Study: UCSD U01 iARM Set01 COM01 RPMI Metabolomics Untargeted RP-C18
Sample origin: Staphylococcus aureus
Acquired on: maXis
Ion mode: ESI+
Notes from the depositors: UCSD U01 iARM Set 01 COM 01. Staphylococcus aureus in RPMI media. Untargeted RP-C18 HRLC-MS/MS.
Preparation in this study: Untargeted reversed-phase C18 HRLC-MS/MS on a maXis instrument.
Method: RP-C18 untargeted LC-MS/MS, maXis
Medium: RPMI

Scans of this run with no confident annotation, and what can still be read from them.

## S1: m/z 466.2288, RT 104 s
> 466.2291 100.0 "C19H33N5NaO7+ (precursor)",
> 338.1710 44.0,
> 188.0742 31.9,
> 421.2077 25.7 "C18H30N4NaO6+ (CH3NO lost)",
> 449.2052 11.3 "C19H30N4NaO7+ (NH3 lost)",
> 241.1181 9.0,
> 205.0996 8.1,
> 110.0766 8.0,
> 391.1971 7.9,
> 436.2200 7.2 "C18H31N5NaO6+ (CH2O lost)",
> 308.1602 7.0,
> 339.1730 6.6,
> 464.2467 6.4,
> 146.0642 6.3,
> 138.0582 5.5,
> 375.2406 5.2 "C18H32N4NaO3+ (CHNO4 lost)",
> 266.1137 4.8,
> 447.2248 4.7
Best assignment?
Likely formula C19H33N5O7 ([M+Na]+, ion C19H33N5NaO7+).

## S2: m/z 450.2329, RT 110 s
> 450.2337 100.0 "C19H33N5NaO6+ (precursor)",
> 322.1768 42.1,
> 405.2111 38.6 "C18H30N4NaO5+ (CH3NO lost)",
> 225.1239 20.0,
> 244.1325 15.3,
> 433.2074 15.3 "C19H30N4NaO6+ (NH3 lost)",
> 266.1165 14.5,
> 215.1416 14.0,
> 406.2152 12.9,
> 70.0717 12.4,
> 201.1276 11.6 "C14H17O+",
> 188.0753 11.1,
> 323.1515 10.2,
> 323.1788 10.2,
> 86.1019 9.7,
> 130.0557 8.8,
> 159.0961 7.8,
> 110.0764 7.3
Identity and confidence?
Likely formula C19H33N5O6 ([M+Na]+, ion C19H33N5NaO6+). Class: Polypeptides.

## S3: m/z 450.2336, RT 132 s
> 450.2339 100.0 "C19H33N5NaO6+ (precursor)",
> 322.1760 49.8,
> 405.2122 37.6 "C18H30N4NaO5+ (CH3NO lost)",
> 436.2318 14.2,
> 266.1248 13.3,
> 225.1239 12.8,
> 244.1324 12.6,
> 433.2086 12.1 "C19H30N4NaO6+ (NH3 lost)",
> 323.1746 10.9,
> 323.1495 10.5,
> 110.0760 10.2,
> 406.2165 9.3,
> 408.2362 7.2,
> 138.0566 6.7 "C7H8NO2+",
> 147.0803 5.7 "C10H11O+",
> 227.1057 5.4,
> 183.1165 5.2,
> 70.0713 5.2
Annotation?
Likely formula C19H33N5O6 ([M+Na]+, ion C19H33N5NaO6+). Class: Polypeptides.

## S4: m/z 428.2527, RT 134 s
> 244.1325 100.0,
> 147.0808 52.0 "C10H11O+",
> 130.0545 15.1,
> 157.1379 13.8,
> 245.1358 13.0,
> 227.1062 10.9 "C15H15O2+",
> 70.0716 9.1,
> 86.1023 6.8
Identity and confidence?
Ion formula probably C19H34N5O6+.
Ranked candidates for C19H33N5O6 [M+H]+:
CCC(C)C(NC(=O)C(C)N)C(=O)N1CCCC1C(=O)NC(CCC(N)=O)C(=O)O (in silico), p=9%
CC(C)CC(NC(=O)C(C)N)C(=O)N1CCCC1C(=O)NC(CCC(N)=O)C(=O)O (in silico), p=4%
none of these, p=87%

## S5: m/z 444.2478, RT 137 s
> 244.1327 100.0 "C15H18NO2+",
> 147.0809 56.9 "C10H11O+",
> 173.1326 30.6 "C13H17+",
> 130.0546 18.6,
> 227.1062 16.3 "C15H15O2+",
> 245.1349 15.9,
> 70.0718 14.3,
> 169.1379 11.3,
> 86.1025 9.9,
> 197.1323 5.1 "C15H17+",
> 116.0752 4.4,
> 201.1271 4.1 "C14H17O+"
What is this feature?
Likely formula C19H33N5O7 ([M+H]+, ion C19H34N5O7+). This scan alone may not settle the call.
Ranked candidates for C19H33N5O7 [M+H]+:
CCC(C)C(NC(=O)C(N)CO)C(=O)N1CCCC1C(=O)NC(CCC(N)=O)C(=O)O (in silico), p=10%
CC(C)CC(NC(=O)C(N)CO)C(=O)N1CCCC1C(=O)NC(CCC(N)=O)C(=O)O (in silico), p=5%
none of these, p=85%

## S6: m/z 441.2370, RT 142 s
> 244.1331 100.0 "C15H18NO2+",
> 169.1381 54.8,
> 147.0811 53.2 "C10H11O+",
> 227.1062 45.4 "C15H15O2+",
> 197.1328 27.5 "C15H17+",
> 173.1329 26.0 "C13H17+",
> 70.0718 22.0,
> 116.0758 14.9,
> 130.0546 14.4,
> 326.1742 13.3,
> 86.1026 7.2,
> 201.1271 7.0 "C14H17O+",
> 170.1413 6.1,
> 245.1357 5.7,
> 198.1352 4.8,
> 229.1220 4.6 "C15H17O2+",
> 228.1102 4.5
What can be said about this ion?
Ion formula probably C20H33N4O7+. This scan alone may not settle the call.

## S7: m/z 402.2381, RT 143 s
> 133.0657 100.0 "C9H9O+",
> 129.1070 50.7,
> 171.1176 50.2 "C13H15+",
> 86.1022 38.6,
> 72.0872 22.4,
> 157.1024 20.3 "C12H13+",
> 143.1228 17.6,
> 232.1325 16.1 "C14H18NO2+",
> 215.1066 8.1 "C14H15O2+",
> 87.0604 7.9,
> 289.1538 6.8,
> 134.0687 6.5,
> 270.1856 5.7,
> 172.1205 5.4,
> 130.1097 4.5
Which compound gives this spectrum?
Ion formula probably C17H32N5O6+. This spectrum alone may not be enough to confirm it.

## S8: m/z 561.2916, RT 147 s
> 214.1231 100.0 "C14H16NO+",
> 343.1653 92.0 "C14H23N4O6+",
> 244.0972 48.1 "C14H14NO3+",
> 217.1226 43.8 "C14H17O2+",
> 231.1017 23.7 "C14H15O3+",
> 326.1386 23.6 "C14H20N3O6+",
> 215.1408 22.2 "C10H19N2O3+",
> 197.0966 20.4 "C14H13O+",
> 344.1671 19.3,
> 203.1070 17.3 "C13H15O2+",
> 186.1283 16.2 "C13H16N+",
> 216.1023 15.4 "C13H14NO2+",
> 357.1805 14.7,
> 411.2270 13.5,
> 169.1015 13.0 "C13H13+",
> 197.1331 11.0 "C15H17+",
> 456.2495 10.9 "C20H34N5O7+",
> 86.1025 10.7
Which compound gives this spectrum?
Likely formula C23H40N6O10 ([M+H]+, ion C23H41N6O10+). This scan alone may not settle the call.

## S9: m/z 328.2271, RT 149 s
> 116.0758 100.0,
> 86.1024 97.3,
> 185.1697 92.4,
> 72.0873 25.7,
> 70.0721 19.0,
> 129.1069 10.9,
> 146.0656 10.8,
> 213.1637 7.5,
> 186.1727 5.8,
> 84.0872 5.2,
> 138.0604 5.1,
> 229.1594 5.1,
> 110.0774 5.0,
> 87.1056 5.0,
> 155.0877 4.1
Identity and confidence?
Ion formula probably C16H30N3O4+. Some main peaks are unassigned, so the spectrum may be mixed.

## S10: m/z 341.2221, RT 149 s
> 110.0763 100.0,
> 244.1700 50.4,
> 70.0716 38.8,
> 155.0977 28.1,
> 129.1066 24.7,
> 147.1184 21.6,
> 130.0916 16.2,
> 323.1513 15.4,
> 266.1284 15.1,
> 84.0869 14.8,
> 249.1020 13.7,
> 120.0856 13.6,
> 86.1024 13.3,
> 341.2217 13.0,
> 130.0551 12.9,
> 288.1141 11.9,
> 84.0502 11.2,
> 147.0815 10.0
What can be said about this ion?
Ion formula probably C16H29N4O4+. This scan alone may not settle the call. Some main peaks are unassigned, so the spectrum may be mixed.

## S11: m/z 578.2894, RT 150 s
> 229.1595 100.0 "C16H21O+",
> 376.1944 35.5,
> 185.0969 26.6 "C13H13O+",
> 332.1310 24.1,
> 514.2910 23.0,
> 350.1422 21.6,
> 312.1960 20.3,
> 428.2176 17.8,
> 230.1629 15.5,
> 203.1071 15.0 "C13H15O2+",
> 244.0974 14.7,
> 259.0792 14.6,
> 268.1343 14.4,
> 120.0532 11.4,
> 358.1835 10.5,
> 331.1666 10.2,
> 217.1348 10.1 "C13H17N2O+",
> 175.1121 10.0 "C12H15O+"
Identity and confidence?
Likely formula C24H43N5O9S ([M+H]+, ion C24H44N5O9S+).

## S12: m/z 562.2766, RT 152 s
> 217.1231 100.0 "C14H17O2+",
> 231.1023 51.7 "C14H15O3+",
> 245.0813 38.5,
> 203.1073 33.9 "C13H15O2+",
> 215.1074 25.0 "C14H15O2+",
> 344.1499 23.7,
> 217.0873 18.5 "C13H13O3+",
> 316.1549 16.1,
> 86.1027 15.4,
> 219.1386 15.3 "C14H19O2+",
> 358.1658 13.2 "C20H24NO5+",
> 562.2753 12.6 "C23H40N5O11+ (precursor)",
> 429.2383 10.9,
> 215.1438 10.4 "C15H19O+",
> 218.1258 8.8,
> 214.1231 8.4 "C14H16NO+",
> 343.1663 7.7,
> 183.1545 7.2
Annotation?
Ion formula probably C23H40N5O11+. This scan alone may not settle the call.

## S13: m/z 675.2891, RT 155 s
> 332.1504 100.0,
> 245.0820 23.8,
> 235.0974 19.6,
> 185.0974 18.9 "C13H13O+",
> 333.1534 17.3,
> 244.1343 15.8 "C15H18NO2+",
> 157.1026 8.7 "C12H13+",
> 217.0870 7.1,
> 70.0722 5.6,
> 227.0714 5.6,
> 314.1396 4.8,
> 344.1504 4.4,
> 431.2194 4.2
What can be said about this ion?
Likely formula C27H42N6O14 ([M+H]+, ion C27H43N6O14+). This scan alone may not settle the call.

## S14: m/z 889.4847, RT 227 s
> 383.2320 100.0,
> 627.3528 40.4,
> 889.4851 30.3 "C46H65N8O10+ (precursor)",
> 229.1585 23.9 "C16H21O+",
> 384.2351 21.7,
> 628.3561 15.8,
> 286.1797 10.8,
> 245.1322 10.2,
> 360.1948 9.2,
> 263.1425 9.1 "C19H19O+",
> 217.1373 8.7,
> 399.2056 6.1,
> 530.2992 5.3,
> 235.1479 4.2 "C18H19+"
Best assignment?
Tentatively CCC(C)C(NC(=O)C1CCCN1C(=O)CNC(=O)C1CCCN1C(=O)C(Cc1ccccc1)NC(=O)C1CCCN1C(=O)C(Cc1ccc(O)cc1)NC(=O)C(N)C(C)C)C(=O)O or a related isomer (C46H64N8O10, [M+H]+). Class: Carboxylic acids and derivatives.
Ranked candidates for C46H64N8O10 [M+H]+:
CCC(C)C(NC(=O)C1CCCN1C(=O)CNC(=O)C1CCCN1C(=O)C(Cc1ccccc1)NC(=O)C1CCCN1C(=O)C(Cc1ccc(O)cc1)NC(=O)C(N)C(C)C)C(=O)O, p=38%
none of these, p=62%

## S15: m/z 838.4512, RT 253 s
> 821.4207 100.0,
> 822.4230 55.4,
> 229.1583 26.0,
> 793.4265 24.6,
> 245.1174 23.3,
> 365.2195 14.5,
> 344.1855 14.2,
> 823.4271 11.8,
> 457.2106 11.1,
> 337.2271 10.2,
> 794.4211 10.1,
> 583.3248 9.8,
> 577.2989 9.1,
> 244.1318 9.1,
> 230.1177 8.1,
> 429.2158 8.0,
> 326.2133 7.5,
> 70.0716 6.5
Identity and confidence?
Mass differences fit NH3 to 821.4207, CH3NO to 793.4265.

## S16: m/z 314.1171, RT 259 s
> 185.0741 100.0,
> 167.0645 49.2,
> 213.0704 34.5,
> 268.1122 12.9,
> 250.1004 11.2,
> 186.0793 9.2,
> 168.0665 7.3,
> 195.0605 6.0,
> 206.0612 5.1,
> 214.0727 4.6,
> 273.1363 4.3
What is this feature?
Ion formula probably C16H16N3O4+. This scan alone may not settle the call. Some main peaks are unassigned, so the spectrum may be mixed.

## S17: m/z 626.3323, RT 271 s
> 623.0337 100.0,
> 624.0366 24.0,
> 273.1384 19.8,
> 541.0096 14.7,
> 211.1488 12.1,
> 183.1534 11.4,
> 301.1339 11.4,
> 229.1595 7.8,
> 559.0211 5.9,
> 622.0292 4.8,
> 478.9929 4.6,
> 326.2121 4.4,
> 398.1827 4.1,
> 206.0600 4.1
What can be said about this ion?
Likely formula C31H43N7O7 ([M+H]+, ion C31H44N7O7+). Some main peaks are unassigned, so the spectrum may be mixed.

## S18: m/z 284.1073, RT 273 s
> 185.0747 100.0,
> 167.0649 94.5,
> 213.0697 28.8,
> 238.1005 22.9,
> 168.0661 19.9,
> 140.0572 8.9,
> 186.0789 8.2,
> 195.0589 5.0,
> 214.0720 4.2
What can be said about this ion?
Mass differences fit CH2O2 to 238.1005. Tentative formulas, best first: C12H18N3O3S+ (score 0.85, explains 96%). If right, neutral C12H17N3O3S, [M+H]+. Assuming C12H18N3O3S+: fragment formulas: 238.1005 C11H16N3OS+, 213.0697 C9H13N2O2S+, 195.0589 C9H11N2OS+, 185.0747 C8H13N2OS+, 167.0649 C8H11N2S+.

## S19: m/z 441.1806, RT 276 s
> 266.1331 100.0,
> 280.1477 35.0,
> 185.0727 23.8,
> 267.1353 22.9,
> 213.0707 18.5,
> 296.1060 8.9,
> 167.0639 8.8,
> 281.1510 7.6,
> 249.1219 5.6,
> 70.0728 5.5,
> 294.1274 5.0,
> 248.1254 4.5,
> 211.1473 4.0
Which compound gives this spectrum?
Ion formula C22H25N4O6+; adduct and structure open. This scan alone may not settle the call.

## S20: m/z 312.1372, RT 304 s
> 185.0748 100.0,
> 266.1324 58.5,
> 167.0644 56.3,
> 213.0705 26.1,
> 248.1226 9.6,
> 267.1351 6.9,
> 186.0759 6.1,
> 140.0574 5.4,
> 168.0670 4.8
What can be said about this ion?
Mass differences fit CH2O2 to 266.1324. Tentative formulas, best first: C14H22N3O3S+ (score 0.52, explains 81%). If right, neutral C14H21N3O3S, [M+H]+. Assuming C14H22N3O3S+: fragment formulas: 266.1324 C13H20N3OS+, 248.1226 C13H18N3S+, 213.0705 C9H13N2O2S+, 185.0748 C8H13N2OS+, 167.0644 C8H11N2S+.

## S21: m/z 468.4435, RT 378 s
> 368.3552 100.0 "C23H46NO2+",
> 468.4443 52.6 "C29H58NO3+ (precursor)",
> 311.2977 51.8 "C20H39O2+",
> 369.3584 23.5,
> 312.3009 18.1,
> 283.1772 15.7,
> 89.0665 15.3,
> 133.0912 15.0,
> 328.3242 11.8 "C20H42NO2+",
> 102.0974 11.1,
> 123.1207 7.0,
> 284.1858 4.3,
> 329.3252 4.0
What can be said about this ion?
Tentatively CCCCCCCCCCCCCCCCCC(=O)OCCN1C(C)(C)CC(O)CC1(C)C or a related isomer (C29H57NO3, [M+H]+). Class: Fatty Acyls.
Ranked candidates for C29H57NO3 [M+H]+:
CCCCCCCCCCCCCCCCCC(=O)OCCN1C(C)(C)CC(O)CC1(C)C, p=61%
none of these, p=39%

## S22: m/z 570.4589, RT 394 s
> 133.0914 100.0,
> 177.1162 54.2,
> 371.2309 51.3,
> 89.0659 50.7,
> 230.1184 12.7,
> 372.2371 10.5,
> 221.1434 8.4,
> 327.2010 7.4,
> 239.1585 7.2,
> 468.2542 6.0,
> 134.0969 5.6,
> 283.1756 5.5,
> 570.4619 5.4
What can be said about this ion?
Ion formula C29H64NO9+; adduct and structure open. This scan alone may not settle the call. Some main peaks are unassigned, so the spectrum may be mixed.

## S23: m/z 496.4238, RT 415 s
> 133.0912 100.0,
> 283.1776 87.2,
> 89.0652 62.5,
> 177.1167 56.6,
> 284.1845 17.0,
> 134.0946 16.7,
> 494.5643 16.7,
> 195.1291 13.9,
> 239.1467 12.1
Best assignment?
Ion formula C26H58NO7+; adduct and structure open. This scan alone may not settle the call.

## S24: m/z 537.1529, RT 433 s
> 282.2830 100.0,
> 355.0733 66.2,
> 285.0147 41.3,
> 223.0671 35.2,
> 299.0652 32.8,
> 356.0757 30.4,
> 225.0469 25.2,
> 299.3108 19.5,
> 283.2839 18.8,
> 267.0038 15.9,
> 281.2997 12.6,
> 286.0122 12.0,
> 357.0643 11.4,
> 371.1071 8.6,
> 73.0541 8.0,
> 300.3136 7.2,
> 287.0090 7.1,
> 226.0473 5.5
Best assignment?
Reads as siloxane background ion. This scan alone may not settle the call.

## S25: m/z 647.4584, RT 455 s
> 647.4595 100.0 "C42H64O3P+ (precursor)",
> 441.2935 16.8,
> 347.1812 15.1,
> 291.1190 9.0 "C23H15+",
> 244.1324 5.5,
> 147.1216 4.9,
> 403.2417 4.2 "C24H36O3P+",
> 189.1689 3.4,
> 645.4792 3.2,
> 592.3987 3.0,
> 591.3974 2.9 "C38H56O3P+ (C4H8 lost)",
> 385.2406 2.8
Which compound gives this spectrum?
[M+H]+ of C42H63O3P; best candidate, uncertain: Irgafos 168, CC(C)(C)c1ccc(OP(Oc2ccc(C(C)(C)C)cc2C(C)(C)C)Oc2ccc(C(C)(C)C)cc2C(C)(C)C)c(C(C)(C)C)c1. Class: Benzene and substituted derivatives.
Ranked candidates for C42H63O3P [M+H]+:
Irgafos 168, CC(C)(C)c1ccc(OP(Oc2ccc(C(C)(C)C)cc2C(C)(C)C)Oc2ccc(C(C)(C)C)cc2C(C)(C)C)c(C(C)(C)C)c1, p=59%
tris(3,5-ditert-butylphenyl) phosphite, CC(C)(C)c1cc(OP(Oc2cc(C(C)(C)C)cc(C(C)(C)C)c2)Oc2cc(C(C)(C)C)cc(C(C)(C)C)c2)cc(C(C)(C)C)c1, p=4%
none of these, p=37%
